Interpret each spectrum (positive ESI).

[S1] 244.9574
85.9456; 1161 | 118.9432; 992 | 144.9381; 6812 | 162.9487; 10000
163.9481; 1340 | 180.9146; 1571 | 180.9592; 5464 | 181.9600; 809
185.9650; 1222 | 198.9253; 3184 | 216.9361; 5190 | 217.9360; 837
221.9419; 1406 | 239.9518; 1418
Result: Likely inorganic or metal-containing ion. Retention 1.9 min.

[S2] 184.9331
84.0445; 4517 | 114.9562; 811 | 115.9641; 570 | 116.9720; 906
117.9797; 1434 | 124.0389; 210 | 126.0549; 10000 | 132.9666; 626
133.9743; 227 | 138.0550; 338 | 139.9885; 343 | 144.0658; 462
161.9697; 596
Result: Formula: undetermined. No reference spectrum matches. Retention 1.2 min.

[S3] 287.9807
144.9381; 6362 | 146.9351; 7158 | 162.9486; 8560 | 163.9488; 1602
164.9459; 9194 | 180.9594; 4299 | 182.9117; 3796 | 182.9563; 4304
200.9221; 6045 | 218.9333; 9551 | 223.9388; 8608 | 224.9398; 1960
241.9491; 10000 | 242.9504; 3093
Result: Likely inorganic or metal-containing ion. Retention 1.9 min.

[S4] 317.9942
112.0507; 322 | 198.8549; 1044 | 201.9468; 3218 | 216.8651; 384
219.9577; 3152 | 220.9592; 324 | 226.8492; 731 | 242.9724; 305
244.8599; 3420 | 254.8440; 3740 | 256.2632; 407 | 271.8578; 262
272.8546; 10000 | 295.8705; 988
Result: Likely inorganic or metal-containing ion. Retention 3.3 min.

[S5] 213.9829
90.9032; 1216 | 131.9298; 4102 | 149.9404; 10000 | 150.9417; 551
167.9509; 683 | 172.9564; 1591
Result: Likely inorganic or metal-containing ion. Retention 1.5 min.

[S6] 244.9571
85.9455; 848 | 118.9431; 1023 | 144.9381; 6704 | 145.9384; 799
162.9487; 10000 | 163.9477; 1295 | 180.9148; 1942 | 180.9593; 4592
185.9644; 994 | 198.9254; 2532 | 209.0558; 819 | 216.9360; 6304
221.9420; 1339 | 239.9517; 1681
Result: Likely inorganic or metal-containing ion. Retention 1.4 min.

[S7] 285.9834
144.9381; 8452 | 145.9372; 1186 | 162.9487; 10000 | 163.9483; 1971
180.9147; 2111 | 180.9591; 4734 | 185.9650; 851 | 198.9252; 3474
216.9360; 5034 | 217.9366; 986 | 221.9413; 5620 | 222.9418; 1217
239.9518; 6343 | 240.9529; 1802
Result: Likely inorganic or metal-containing ion. Retention 1.4 min.

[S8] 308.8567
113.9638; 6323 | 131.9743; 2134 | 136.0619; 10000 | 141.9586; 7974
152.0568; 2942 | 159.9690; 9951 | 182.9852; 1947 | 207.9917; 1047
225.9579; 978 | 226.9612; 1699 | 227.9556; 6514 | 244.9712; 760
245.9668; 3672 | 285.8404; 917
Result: Likely inorganic or metal-containing ion. Retention 2.9 min.

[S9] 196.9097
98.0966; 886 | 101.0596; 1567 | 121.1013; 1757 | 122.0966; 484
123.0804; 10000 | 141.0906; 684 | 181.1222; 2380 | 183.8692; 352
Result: Formula: undetermined. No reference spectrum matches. Retention 2.1 min.

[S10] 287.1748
88.0761; 2712 C4H10NO+ | 106.0863; 1328 C4H12NO2+ | 121.0652; 3196 C8H9O+ | 138.0918; 717 C8H12NO+
168.0806; 4314 C12H10N+ | 188.0709; 889 C11H10NO2+ | 210.1278; 2041 C15H16N+ | 214.1595; 1183 C15H20N+
223.9716; 1355 | 224.1438; 2261 C16H18N+ | 270.1490; 10000 C17H20NO2+ | 270.2815; 726
271.1532; 2793 | 287.1742; 1185 C17H23N2O2+ (precursor)
Result: Tentative composition C17H23N2O2+. A better scan would help confirm this. Retention 3.7 min.
Structure candidates for C17H22N2O2 [M+H]+, most likely first: CNC(Cc1c[nH]c2cccc(CC=C(C)C)c12)C(=O)O (0.12); something else (0.88)

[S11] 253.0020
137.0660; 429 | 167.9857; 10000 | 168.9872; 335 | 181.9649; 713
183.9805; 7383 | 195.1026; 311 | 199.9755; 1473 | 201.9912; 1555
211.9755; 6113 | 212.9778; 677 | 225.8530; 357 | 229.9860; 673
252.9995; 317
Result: Likely inorganic or metal-containing ion. Retention 3.4 min.

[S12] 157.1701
86.0965; 91 C5H12N+ | 88.1125; 109 C5H14N+ | 101.1074; 945 C5H13N2+ | 102.1104; 65
112.1121; 282 C7H14N+ | 114.0918; 52 | 114.1280; 66 C7H16N+ | 115.9794; 53
118.9223; 59 | 157.1701; 10000 C9H21N2+ (precursor)
Result: Likely formula C9H20N2 ([M+H]+, ion C9H21N2+). Likely class: Organonitrogen compounds. Retention 3.7 min.

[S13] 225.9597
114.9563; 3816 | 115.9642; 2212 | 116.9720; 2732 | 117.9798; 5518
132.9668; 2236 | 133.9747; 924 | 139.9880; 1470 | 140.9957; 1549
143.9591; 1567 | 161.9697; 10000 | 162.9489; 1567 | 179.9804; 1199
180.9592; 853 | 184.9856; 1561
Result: Likely inorganic or metal-containing ion. Retention 2.2 min.

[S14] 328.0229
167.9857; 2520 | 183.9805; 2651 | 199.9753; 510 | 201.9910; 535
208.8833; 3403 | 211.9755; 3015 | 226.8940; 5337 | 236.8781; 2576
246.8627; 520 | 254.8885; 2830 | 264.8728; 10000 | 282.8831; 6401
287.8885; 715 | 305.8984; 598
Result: Likely inorganic or metal-containing ion. Retention 3.3 min.

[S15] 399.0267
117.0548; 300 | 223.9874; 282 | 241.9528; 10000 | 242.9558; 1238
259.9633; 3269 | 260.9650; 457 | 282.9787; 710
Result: Likely inorganic or metal-containing ion. Retention 3.0 min.

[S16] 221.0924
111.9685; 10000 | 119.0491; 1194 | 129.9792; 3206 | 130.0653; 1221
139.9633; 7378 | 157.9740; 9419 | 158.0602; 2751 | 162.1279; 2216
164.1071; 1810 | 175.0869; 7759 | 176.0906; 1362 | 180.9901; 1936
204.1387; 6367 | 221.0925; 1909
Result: Tentative composition C11H13N2O3+. This spectrum alone may not be enough to confirm it. Much of the strong signal is not assigned to this ion. Retention 3.5 min.

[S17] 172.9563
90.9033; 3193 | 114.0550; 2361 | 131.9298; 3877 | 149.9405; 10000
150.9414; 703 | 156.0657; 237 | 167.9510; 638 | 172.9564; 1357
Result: Likely inorganic or metal-containing ion. Retention 1.1 min.

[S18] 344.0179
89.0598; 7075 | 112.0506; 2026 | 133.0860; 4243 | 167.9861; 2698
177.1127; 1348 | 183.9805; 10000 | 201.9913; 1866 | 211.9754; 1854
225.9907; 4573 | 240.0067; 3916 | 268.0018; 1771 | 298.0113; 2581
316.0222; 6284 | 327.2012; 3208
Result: Precursor loses CO to 316.0222, CH2O2 to 298.0113, C5H8O4 to 211.9754, C6H8O6 to 167.9861. Small ions: 133.0860 C6H13O3+, 112.0506 C4H6N3O+, 89.0598 C4H9O2+. Possible markers: 133.0860 (polyethylene glycol unit), 89.0598 (polyethylene glycol unit). Formula: undetermined. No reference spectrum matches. Retention 3.3 min.

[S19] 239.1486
89.0597; 10000 C4H9O2+ | 123.0805; 591 C8H11O+ | 128.9989; 519 | 133.0856; 3972 C6H13O3+
144.9389; 930 | 162.9489; 3564 | 177.1122; 663 C8H17O4+ | 181.9148; 572
221.9413; 820 | 239.1485; 914 C10H23O6+ (precursor)
Result: Tentatively pentaethylene glycol, OCCOCCOCCOCCOCCO (C10H22O6, [M+H]+). Retention 1.6 min.
Structure candidates for C10H22O6 [M+H]+, most likely first: pentaethylene glycol, OCCOCCOCCOCCOCCO (0.68); something else (0.32)

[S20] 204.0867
84.0445; 2583 C4H6NO+ | 96.0444; 811 C5H6NO+ | 98.0601; 874 C5H8NO+ | 113.9636; 4277
126.0548; 5542 C6H8NO2+ | 131.9744; 1378 | 138.0550; 10000 C7H8NO2+ | 141.9140; 383
144.0658; 3486 C6H10NO3+ | 154.9901; 1425 | 162.1277; 436 | 168.0654; 1528 C8H10NO3+
186.0757; 1542 C8H12NO4+ | 204.0866; 615 C8H14NO5+ (precursor)
Result: Tentatively N-acetylglucosamine, CC(=O)NC1C(O)OC(CO)C(O)C1O (C8H15NO6, [M+H-H2O]+). Likely class: Organooxygen compounds. Retention 2.8 min.
Structure candidates for C8H15NO6 [M+H-H2O]+, most likely first: N-acetylglucosamine, CC(=O)NC1C(O)OC(CO)C(O)C1O (0.65); N-Acetyl-D-Mannosamine, CC(=O)NC(C=O)C(O)C(O)C(O)CO (0.05); something else (0.30)

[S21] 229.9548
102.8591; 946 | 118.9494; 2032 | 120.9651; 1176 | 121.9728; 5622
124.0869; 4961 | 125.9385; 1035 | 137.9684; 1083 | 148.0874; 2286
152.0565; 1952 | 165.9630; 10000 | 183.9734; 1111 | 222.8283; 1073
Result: Likely inorganic or metal-containing ion. Retention 1.2 min.

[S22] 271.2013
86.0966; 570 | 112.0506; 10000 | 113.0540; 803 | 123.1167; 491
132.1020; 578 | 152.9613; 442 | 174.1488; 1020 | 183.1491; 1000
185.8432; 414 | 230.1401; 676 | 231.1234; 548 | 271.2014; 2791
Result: Small ions: 174.1488 C9H20NO2+, 132.1020 C6H14NO2+, 86.0966 C5H12N+. Formula: undetermined. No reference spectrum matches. Retention 3.3 min.

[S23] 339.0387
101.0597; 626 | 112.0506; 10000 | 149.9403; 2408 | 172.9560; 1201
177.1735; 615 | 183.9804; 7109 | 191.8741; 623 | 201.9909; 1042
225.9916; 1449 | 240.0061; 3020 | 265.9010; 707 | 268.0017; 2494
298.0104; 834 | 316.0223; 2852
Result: Small ions: 112.0506 C4H6N3O+, 101.0597 C5H9O2+. Formula: undetermined. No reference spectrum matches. Retention 3.2 min.

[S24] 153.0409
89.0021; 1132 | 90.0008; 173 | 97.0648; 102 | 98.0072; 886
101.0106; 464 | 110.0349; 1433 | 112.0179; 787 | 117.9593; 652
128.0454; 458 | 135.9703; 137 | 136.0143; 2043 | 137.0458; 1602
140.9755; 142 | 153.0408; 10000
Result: The ion is C5H5N4O2+. Retention 2.1 min.

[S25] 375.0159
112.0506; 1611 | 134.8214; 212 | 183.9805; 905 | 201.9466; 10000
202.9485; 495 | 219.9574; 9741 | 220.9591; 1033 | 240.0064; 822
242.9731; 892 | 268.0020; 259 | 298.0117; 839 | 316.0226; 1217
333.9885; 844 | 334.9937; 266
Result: Likely inorganic or metal-containing ion. Retention 3.1 min.

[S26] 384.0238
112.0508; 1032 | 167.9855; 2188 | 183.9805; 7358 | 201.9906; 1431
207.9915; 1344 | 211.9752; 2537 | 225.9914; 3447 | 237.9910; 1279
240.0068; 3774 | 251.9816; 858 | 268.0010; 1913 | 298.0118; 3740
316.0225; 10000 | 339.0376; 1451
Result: Precursor loses C6H8O6 to 207.9915. Small ions: 112.0508 C4H6N3O+. Candidate ion formulas, none certain: C15H15ClN3O3S2+ (90% of fragment height). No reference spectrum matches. Retention 3.1 min.

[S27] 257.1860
118.0861; 1270 C5H12NO2+ | 160.1336; 5449 C8H18NO2+ | 165.8177; 606 | 169.1338; 3711 C9H17N2O+
215.1394; 4331 C10H19N2O3+ | 257.1868; 10000 C13H25N2O3+ (precursor)
Result: Tentative composition C13H25N2O3+. Retention 3.7 min.

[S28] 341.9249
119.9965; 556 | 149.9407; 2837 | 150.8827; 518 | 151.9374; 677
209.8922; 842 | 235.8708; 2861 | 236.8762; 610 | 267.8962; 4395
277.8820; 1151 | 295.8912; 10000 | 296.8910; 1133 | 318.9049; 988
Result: Likely inorganic or metal-containing ion. Retention 3.5 min.

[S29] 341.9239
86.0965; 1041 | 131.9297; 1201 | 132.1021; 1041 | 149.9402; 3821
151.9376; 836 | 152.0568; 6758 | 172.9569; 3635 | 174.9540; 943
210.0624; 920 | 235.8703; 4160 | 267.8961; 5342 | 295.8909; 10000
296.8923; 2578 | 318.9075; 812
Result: Likely inorganic or metal-containing ion. Retention 3.0 min.

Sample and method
Sample origin: Homo sapiens
MS platform: Q Exactive
Preparation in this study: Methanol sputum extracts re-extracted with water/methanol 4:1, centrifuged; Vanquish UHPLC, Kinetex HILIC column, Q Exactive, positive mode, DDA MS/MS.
This injection: extract: methanol, then water/methanol 4:1; treatment: tobramycin; material: sputum; method: HILIC positive DDA Q Exactive; clinical group: cystic fibrosis
Data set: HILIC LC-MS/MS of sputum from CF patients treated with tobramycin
Keywords: Cystic fibrosis, HILIC, Sputum
